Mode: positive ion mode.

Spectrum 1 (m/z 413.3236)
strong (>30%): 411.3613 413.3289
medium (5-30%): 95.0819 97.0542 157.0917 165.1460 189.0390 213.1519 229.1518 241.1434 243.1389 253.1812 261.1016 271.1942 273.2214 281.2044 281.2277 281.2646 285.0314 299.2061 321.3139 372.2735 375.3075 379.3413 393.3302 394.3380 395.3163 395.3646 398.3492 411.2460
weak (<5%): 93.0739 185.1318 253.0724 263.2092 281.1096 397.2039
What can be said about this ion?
Tentative composition C24H45O5+. A better scan would help confirm this. Retention time: 7.2 min.

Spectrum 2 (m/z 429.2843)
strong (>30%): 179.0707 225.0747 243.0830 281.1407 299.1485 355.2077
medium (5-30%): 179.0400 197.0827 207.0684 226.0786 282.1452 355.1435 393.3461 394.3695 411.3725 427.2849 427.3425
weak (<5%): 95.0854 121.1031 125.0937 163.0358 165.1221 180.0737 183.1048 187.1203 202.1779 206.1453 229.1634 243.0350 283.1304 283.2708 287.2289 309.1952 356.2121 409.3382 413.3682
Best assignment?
Likely formula C23H40O7 ([M+H]+, ion C23H41O7+). A better scan would help confirm this. Retention time: 7.1 min.
Peak formulas, by exact mass: 179.0707 C10H11O3+; 197.0827 C10H13O4+; 225.0747 C11H13O5+; 299.1485 C15H23O6+ (loss of C8H18O)

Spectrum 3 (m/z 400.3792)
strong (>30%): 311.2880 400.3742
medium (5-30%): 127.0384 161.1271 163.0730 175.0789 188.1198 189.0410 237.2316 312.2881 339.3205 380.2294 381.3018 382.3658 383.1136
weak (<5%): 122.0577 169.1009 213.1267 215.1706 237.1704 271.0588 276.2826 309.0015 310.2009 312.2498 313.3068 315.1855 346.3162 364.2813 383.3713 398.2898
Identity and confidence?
Ion formula C24H50NO3+; adduct and structure open. A better scan would help confirm this. Retention time: 7.2 min.

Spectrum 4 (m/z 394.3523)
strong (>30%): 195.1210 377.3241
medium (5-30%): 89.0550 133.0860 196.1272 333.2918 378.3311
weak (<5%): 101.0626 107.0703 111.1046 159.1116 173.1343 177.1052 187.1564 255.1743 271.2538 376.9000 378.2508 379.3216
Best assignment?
Tentative composition C21H48NO5+. Class: Organooxygen compounds. Retention time: 6.9 min.
Structure candidates for C21H44O5 [M+NH4]+, most likely first: 2-[2-[2-(2-tridecoxyethoxy)ethoxy]ethoxy]ethanol, CCCCCCCCCCCCCOCCOCCOCCOCCO, p=0.33; other, p=0.67
Peak formulas, by exact mass: 195.1210 C8H19O5+ (loss of C13H29N); 377.3241 C21H45O5+ (loss of NH3)

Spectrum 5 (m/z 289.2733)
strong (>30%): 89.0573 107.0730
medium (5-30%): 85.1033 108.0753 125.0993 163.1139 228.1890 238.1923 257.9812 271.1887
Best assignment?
Tentative composition C17H37O3+. A better scan would help confirm this. Some main peaks are unassigned, so the spectrum may be mixed. Retention time: 7.1 min.

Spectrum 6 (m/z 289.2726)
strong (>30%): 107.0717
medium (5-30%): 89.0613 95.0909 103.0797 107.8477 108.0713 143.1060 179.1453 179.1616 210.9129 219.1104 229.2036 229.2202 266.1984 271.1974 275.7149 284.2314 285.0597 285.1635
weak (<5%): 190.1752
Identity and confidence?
Likely formula C17H36O3 ([M+H]+, ion C17H37O3+). A better scan would help confirm this. Retention time: 7.0 min.
Structure candidates for C17H36O3 [M+H]+, most likely first: 2-(2-tridecoxyethoxy)ethanol, CCCCCCCCCCCCCOCCOCCO, p=0.10; other, p=0.90
Peak formulas, by exact mass: 107.0717 C4H11O3+ (loss of C13H26); 143.1060 C8H15O2+ (loss of C9H22O)

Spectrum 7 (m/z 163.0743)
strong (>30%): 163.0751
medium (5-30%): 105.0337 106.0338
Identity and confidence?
Ion formula C10H11O2+; adduct and structure open. A better scan would help confirm this. Retention time: 6.9 min.
Structure candidates, most likely first: Benzoylacetone, CC(=O)CC(=O)c1ccccc1 as [M+H]+, p=0.16; Allyl benzoate, C=CCOC(=O)c1ccccc1 as [M+H]+, p=0.05; 3-hydroxypropyl benzoate, O=C(OCCCO)c1ccccc1 as [M+H-H2O]+, p=0.03; other, p=0.76
Peak formulas, by exact mass: 105.0337 C7H5O+ (loss of C3H6O); 163.0751 precursor

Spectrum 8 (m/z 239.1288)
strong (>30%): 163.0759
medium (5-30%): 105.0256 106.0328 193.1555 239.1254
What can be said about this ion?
Likely formula C13H18O4 ([M+H]+, ion C13H19O4+). Class: Benzene and substituted derivatives. A better scan would help confirm this. Retention time: 7.4 min.
Structure candidates for C13H18O4 [M+H]+, most likely first: 1-(2-hydroxypropoxy)propan-2-yl benzoate, CC(O)COCC(C)OC(=O)c1ccccc1, p=0.30; 3-(3-hydroxypropoxy)propyl benzoate, O=C(OCCCOCCCO)c1ccccc1, p=0.11; 2-(2-hydroxypropoxy)propyl benzoate, CC(O)COC(C)COC(=O)c1ccccc1, p=0.05; 1-(1-hydroxypropan-2-yloxy)propan-2-yl benzoate, CC(CO)OCC(C)OC(=O)c1ccccc1, p=0.05; 2-(1-hydroxypropan-2-yloxy)propyl benzoate, CC(CO)OC(C)COC(=O)c1ccccc1, p=0.03; other, p=0.46
Peak formulas, by exact mass: 163.0759 C10H11O2+ (loss of C3H8O2); 239.1254 precursor

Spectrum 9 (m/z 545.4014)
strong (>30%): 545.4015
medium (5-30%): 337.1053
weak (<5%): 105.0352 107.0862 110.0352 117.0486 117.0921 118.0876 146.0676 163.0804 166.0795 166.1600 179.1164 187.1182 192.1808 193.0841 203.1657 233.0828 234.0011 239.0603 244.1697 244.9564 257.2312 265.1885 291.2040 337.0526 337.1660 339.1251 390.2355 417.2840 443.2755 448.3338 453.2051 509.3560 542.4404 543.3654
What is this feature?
Tentative composition C28H58NaO8+. This ion alone may not settle the call. Retention time: 7.1 min.

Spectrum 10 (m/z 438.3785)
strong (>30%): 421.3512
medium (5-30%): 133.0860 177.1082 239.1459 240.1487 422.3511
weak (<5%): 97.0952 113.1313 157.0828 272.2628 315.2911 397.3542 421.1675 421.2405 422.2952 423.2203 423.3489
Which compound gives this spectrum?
Tentative composition C23H52NO6+. A better scan would help confirm this. Retention time: 6.9 min.
Peak formulas, by exact mass: 421.3512 C23H49O6+ (loss of NH3); 422.3511 C22H48NO6+ (loss of CH4)

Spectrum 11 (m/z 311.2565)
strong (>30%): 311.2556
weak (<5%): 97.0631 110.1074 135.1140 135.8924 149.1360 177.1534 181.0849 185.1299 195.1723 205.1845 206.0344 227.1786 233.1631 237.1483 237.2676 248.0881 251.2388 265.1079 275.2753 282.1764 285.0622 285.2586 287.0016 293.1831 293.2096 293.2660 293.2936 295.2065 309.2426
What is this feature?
Tentative composition C19H35O3+. A better scan would help confirm this. Retention time: 7.1 min.

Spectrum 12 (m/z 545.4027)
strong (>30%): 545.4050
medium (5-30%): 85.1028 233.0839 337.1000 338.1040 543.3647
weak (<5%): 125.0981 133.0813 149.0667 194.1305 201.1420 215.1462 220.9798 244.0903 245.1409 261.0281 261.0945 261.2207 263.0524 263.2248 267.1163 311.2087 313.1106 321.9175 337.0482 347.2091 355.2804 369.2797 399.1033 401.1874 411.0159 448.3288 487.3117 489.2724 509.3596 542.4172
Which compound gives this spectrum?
Tentative composition C28H58NaO8+. This ion alone may not settle the call. Retention time: 7.0 min.

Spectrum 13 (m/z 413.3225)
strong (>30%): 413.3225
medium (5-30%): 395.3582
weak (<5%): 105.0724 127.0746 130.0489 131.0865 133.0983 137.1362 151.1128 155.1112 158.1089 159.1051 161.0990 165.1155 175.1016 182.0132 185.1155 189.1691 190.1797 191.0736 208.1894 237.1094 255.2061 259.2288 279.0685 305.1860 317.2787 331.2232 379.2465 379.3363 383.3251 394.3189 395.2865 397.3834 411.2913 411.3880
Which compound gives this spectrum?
Tentative composition C24H45O5+. A better scan would help confirm this. Retention time: 7.1 min.

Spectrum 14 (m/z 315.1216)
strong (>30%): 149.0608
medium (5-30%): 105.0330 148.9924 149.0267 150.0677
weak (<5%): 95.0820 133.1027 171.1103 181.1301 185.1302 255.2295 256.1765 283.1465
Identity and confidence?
[M+H]+ of C18H18O5; best candidate, uncertain: Diethylene glycol dibenzoate, O=C(OCCOCCOC(=O)c1ccccc1)c1ccccc1. A better scan would help confirm this. Retention time: 7.1 min.
Structure candidates for C18H18O5 [M+H]+, most likely first: Diethylene glycol dibenzoate, O=C(OCCOCCOC(=O)c1ccccc1)c1ccccc1, p=0.62; other, p=0.38
Peak formulas, by exact mass: 105.0330 C7H5O+; 133.1027 C10H13+ (loss of C8H6O5); 149.0608 C9H9O2+ (loss of C9H10O3)

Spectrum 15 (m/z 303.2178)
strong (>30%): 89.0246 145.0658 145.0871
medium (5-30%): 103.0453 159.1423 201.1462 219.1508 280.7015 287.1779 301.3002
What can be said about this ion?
Tentative composition C16H31O5+. A better scan would help confirm this. Retention time: 7.0 min.
Structure candidates for C16H30O5 [M+H]+, most likely first: dibutyl 2-butoxybutanedioate, CCCCOC(=O)CC(OCCCC)C(=O)OCCCC, p=0.13; other, p=0.87
Peak formulas, by exact mass: 89.0246 C3H5O3+; 145.0658 C10H9O+ (loss of C6H22O4); 145.0871 C7H13O3+ (loss of C9H18O2)

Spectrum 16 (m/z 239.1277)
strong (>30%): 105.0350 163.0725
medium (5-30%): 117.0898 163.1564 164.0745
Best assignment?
Ion formula C13H19O4+; adduct and structure open. A better scan would help confirm this. Some main peaks are unassigned, so the spectrum may be mixed. Retention time: 7.3 min.

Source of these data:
Sample origin: Homo sapiens
Mass spectrometer: maXis
Preparation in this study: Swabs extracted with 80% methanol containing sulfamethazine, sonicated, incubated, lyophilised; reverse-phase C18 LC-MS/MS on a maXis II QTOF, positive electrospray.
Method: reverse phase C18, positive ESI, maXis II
Extract: 80% methanol
Material: skin swab
Clinical group: deceased
Treatment: decomposition of donor body outdoors
Study: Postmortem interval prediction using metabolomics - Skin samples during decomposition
